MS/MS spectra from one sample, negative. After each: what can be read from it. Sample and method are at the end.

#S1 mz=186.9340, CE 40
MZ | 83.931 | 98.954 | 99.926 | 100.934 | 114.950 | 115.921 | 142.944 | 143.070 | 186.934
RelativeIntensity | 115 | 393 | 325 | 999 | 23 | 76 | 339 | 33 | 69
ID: Reads as inorganic or metal-containing ion. (p = 0.65). Observed at 1.3 min.

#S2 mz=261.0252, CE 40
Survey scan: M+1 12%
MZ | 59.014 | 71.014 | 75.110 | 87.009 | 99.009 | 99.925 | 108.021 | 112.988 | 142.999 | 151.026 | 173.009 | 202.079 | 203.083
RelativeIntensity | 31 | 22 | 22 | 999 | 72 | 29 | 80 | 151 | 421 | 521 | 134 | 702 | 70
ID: Ion C9H9O9-, likely [M-H]- of C9H10O9; structure open. (p = 0.81). Observed at 1.3 min.
Fragment ions: 87.009 = C3H3O3-; 99.009 = C4H3O3-; 112.988 = C4HO4-; 142.999 = C5H3O5-; 173.009 = C6H5O6- (C3H4O3 lost)

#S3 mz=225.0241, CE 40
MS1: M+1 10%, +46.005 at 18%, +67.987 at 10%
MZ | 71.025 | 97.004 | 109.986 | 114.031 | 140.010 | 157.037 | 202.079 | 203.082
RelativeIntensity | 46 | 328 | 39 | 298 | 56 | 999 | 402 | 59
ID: [M-H+HCOONa]- of C4H6N4O3, probably Allantoin, NC(=O)NC1N=C(O)N=C1O. Class: Azoles. Another ion of the same compound would help confirm this. (p = 0.86). Observed at 1.3 min.
Fragment ions: 71.025 = C2H3N2O-; 97.004 = C3HN2O2-; 114.031 = C3H4N3O2-; 140.010 = C4H2N3O3- from *C(=O)NC1N=C(O)N=C1O; 157.037 = C4H5N4O3- (CHNaO2 lost)

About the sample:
Mass spectrometer: Thermo Orbitrap Exploris 240
Sample metadata: run type: pooled QC; tissue factor: Pooled Sample; chromatography: HILIC; Acquity BEH (50 mm length × 2.1 mm i.d. 1.7 µm particle size); treatment factor: No Treatment; material: Plant
Study: Untargeted analysis of Gastrolobium bilobum
Accession: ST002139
